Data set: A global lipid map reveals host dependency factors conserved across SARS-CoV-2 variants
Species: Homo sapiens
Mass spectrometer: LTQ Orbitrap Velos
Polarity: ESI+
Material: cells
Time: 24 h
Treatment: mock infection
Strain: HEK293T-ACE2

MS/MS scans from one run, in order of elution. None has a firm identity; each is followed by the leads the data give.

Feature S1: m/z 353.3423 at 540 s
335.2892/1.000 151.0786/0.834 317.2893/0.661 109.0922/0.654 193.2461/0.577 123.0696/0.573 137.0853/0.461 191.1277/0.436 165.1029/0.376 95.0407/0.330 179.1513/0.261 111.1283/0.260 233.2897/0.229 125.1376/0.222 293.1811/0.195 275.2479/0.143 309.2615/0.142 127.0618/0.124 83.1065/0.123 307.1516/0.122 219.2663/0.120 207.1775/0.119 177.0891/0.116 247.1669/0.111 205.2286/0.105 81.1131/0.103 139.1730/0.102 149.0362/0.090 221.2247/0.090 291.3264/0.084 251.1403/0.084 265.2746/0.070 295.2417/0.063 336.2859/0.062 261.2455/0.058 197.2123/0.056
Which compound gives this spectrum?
Ion formula C23H45O2+; adduct and structure open. This scan alone may not settle the call. Some main peaks are unassigned, so the spectrum may be mixed.

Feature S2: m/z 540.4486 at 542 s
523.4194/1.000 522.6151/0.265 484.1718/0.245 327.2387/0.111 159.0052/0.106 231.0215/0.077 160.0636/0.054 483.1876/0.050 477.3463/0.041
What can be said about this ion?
Ion formula C28H62NO8+; adduct and structure open. This scan alone may not settle the call.

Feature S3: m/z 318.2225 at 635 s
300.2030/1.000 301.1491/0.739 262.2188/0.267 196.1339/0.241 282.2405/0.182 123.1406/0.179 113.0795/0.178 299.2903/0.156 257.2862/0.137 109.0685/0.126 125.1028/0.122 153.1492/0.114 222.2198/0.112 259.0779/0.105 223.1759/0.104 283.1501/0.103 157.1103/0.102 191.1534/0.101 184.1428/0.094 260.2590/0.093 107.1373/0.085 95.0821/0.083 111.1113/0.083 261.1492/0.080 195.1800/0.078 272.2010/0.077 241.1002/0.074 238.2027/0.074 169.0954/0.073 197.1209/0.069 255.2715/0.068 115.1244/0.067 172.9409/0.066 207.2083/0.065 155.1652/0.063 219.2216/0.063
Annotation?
Formula: undetermined. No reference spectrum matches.

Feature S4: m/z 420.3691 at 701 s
133.0864/1.000 402.3427/0.305 109.1015/0.252[C8H13+] 90.0632/0.248 195.1230/0.239[C8H19O5+] 97.1012/0.233[C7H13+] 97.0648/0.211[C6H9O+] 123.0807/0.210[C8H11O+] 111.1170/0.209[C8H15+] 107.0702/0.172[C4H11O3+] 151.0967/0.170[C6H15O4+] 402.2267/0.152 134.0895/0.140 113.0599/0.137[C6H9O2+] 123.1167/0.136[C9H15+] 137.1326/0.129[C10H17+] 137.0963/0.128[C9H13O+] 135.1172/0.127[C10H15+] 139.0742/0.125 360.3289/0.112 111.0439/0.080[C6H7O2+] 401.3060/0.079 331.3708/0.076 146.9907/0.075 193.1079/0.074[C8H17O5+] 193.0855/0.073 263.2369/0.070 377.8504/0.070 170.0877/0.069 196.1258/0.069 125.1325/0.067[C9H17+] 95.0856/0.066[C7H11+] 194.2437/0.065 283.1261/0.064 176.1435/0.062[C12H18N+] 169.0860/0.062[C9H13O3+]
Best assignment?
Best ion formula, uncertain: C23H50NO5+. This scan alone may not settle the call.

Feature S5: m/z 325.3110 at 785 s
95.0857/1.000[C7H11+] 109.1013/0.940[C8H13+] 97.1014/0.889[C7H13+] 193.0849/0.753 123.1174/0.694[C9H15+] 121.1012/0.665[C9H13+] 111.1171/0.635[C8H15+] 135.1175/0.584[C10H15+] 123.0808/0.571[C8H11O+] 149.1326/0.563[C11H17+] 257.2492/0.549[C16H33O2+ loss of C5H8] 137.1332/0.501[C10H17+] 137.0963/0.488[C9H13O+] 151.1486/0.488[C11H19+] 289.2179/0.463 181.0851/0.453 113.0598/0.435[C6H9O2+] 209.0791/0.434 237.1102/0.354 193.1709/0.346 107.0858/0.345[C8H11+] 267.1216/0.328 261.2222/0.319 163.1480/0.305[C12H19+] 307.2656/0.300 251.2377/0.296[C17H31O+ loss of C4H10O] 123.0424/0.292 97.0649/0.283[C6H9O+] 279.2336/0.270 251.0907/0.263 233.2263/0.260 111.0808/0.249[C7H11O+] 125.0960/0.242[C8H13O+] 183.0630/0.236 127.0757/0.231[C7H11O2+] 139.1130/0.227[C9H15O+]
Which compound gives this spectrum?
C21H41O2+; most likely C21H40O2 as [M+H]+. No structure assigned.

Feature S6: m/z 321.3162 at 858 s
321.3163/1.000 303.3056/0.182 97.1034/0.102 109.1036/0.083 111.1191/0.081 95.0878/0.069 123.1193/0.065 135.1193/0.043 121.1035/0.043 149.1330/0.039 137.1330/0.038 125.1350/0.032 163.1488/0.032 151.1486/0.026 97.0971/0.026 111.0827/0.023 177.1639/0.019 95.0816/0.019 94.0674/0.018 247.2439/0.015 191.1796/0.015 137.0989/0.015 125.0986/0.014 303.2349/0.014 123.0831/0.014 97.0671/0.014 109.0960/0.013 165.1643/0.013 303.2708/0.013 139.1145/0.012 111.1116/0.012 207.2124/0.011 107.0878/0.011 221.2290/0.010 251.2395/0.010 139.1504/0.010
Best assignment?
Ion formula C22H41O+; adduct and structure open. Another ion of the same compound would help confirm this.

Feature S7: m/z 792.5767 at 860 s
774.5411/1.000[C42H79O10P+•] 758.5056/0.284 183.9928/0.258[C7H5O4P+•]
Annotation?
Best ion formula, uncertain: C42H83NO10P+. Likely class: Glycerophospholipids.

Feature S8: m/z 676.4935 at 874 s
184.0017/1.000[C3H7NO6P+] 658.5830/0.178 657.5504/0.078 616.5682/0.040
What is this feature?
Best ion formula, uncertain: C36H71NO8P+. Likely class: Glycerophospholipids.

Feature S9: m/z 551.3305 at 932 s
439.2048/1.000[C26H32O4P+] 383.1419/0.335[C22H24O4P+] 495.2678/0.235[C30H40O4P+ loss of C4H8] 95.0858/0.111[C7H11+] 97.1014/0.068[C7H13+] 109.1015/0.064[C8H13+] 121.1016/0.059[C9H13+] 123.1171/0.045[C9H15+]
Which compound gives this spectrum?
Tentatively bis(2,4-ditert-butylphenyl) phenyl phosphate, CC(C)(C)c1ccc(OP(=O)(Oc2ccccc2)Oc2ccc(C(C)(C)C)cc2C(C)(C)C)c(C(C)(C)C)c1 (C34H47O4P, [M+H]+). Likely class: Organic phosphoric acids and derivatives.
Candidates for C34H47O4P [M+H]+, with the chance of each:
52% bis(2,4-ditert-butylphenyl) phenyl phosphate, CC(C)(C)c1ccc(OP(=O)(Oc2ccccc2)Oc2ccc(C(C)(C)C)cc2C(C)(C)C)c(C(C)(C)C)c1
48% other

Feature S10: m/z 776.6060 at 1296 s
184.0319/1.000 185.0295/0.269[C4H9O8+] 186.1329/0.104
What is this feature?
Tentatively the lipid HexCer 40:4;O3 (C46H83NO9, [M+H-H2O]+).

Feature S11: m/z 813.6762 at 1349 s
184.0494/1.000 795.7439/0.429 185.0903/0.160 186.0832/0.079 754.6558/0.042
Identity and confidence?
Best ion formula, uncertain: C47H92N2O6P+. What was isolated is the M+2 isotope of that ion.

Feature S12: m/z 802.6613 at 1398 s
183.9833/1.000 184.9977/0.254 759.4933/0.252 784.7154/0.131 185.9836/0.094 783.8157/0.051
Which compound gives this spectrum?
Best ion formula, uncertain: C46H91NO7P+. What was isolated is the M+2 isotope of that ion.

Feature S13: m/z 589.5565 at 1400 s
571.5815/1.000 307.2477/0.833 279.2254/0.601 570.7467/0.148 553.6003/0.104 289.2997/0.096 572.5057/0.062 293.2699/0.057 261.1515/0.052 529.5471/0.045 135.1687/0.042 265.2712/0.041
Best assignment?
Ion formula C39H73O3+; adduct and structure open. This scan alone may not settle the call. Some main peaks are unassigned, so the spectrum may be mixed.

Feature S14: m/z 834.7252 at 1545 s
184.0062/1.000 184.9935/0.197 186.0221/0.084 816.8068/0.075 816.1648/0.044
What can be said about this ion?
Best ion formula, uncertain: C48H99NO7P+. What was isolated is the M+2 isotope of that ion.

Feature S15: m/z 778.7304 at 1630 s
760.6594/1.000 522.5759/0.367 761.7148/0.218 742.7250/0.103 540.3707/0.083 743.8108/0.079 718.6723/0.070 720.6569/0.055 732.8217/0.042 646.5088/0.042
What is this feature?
Best ion formula, uncertain: C49H96NO5+.

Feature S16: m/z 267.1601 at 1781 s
193.1708/1.000 169.0867/0.988[C9H13O3+ loss of C6H10O] 123.0810/0.486[C8H11O+] 121.1017/0.211[C9H13+] 249.1992/0.173 109.0653/0.172[C7H9O+] 163.1127/0.128[C11H15O+] 209.1175/0.125[C12H17O3+ loss of C3H6O] 203.1442/0.121[C14H19O+ loss of CH2O2 + H2O] 125.0966/0.119[C8H13O+] 135.0808/0.091[C9H11O+] 109.1016/0.089[C8H13+] 185.1327/0.087[C14H17+ loss of CH6O4] 113.0601/0.085[C6H9O2+] 161.1332/0.083[C12H17+] 143.1076/0.072[C8H15O2+] 249.1615/0.069 95.0858/0.069[C7H11+] 191.1084/0.067[C12H15O2+ loss of C3H8O2] 179.1071/0.067[C11H15O2+ loss of C4H8O2] 119.0859/0.065[C9H11+] 97.0651/0.057[C6H9O+] 249.1507/0.054[C15H21O3+ loss of H2O] 189.1284/0.051[C13H17O+ loss of C2H6O3] 111.0440/0.050[C6H7O2+] 171.1023/0.049[C9H15O3+ loss of C6H8O] 137.0964/0.048[C9H13O+] 123.1171/0.048[C9H15+] 207.1392/0.048[C13H19O2+ loss of C2H4O2] 221.1181/0.045[C13H17O3+ loss of C2H6O] 115.0760/0.045[C6H11O2+] 250.1449/0.043 151.1124/0.043[C10H15O+] 101.0600/0.043[C5H9O2+] 147.1176/0.042[C11H15+] 209.0803/0.041
Which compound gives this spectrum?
C15H23O4+; most likely C15H22O4 as [M+H]+. No structure assigned.
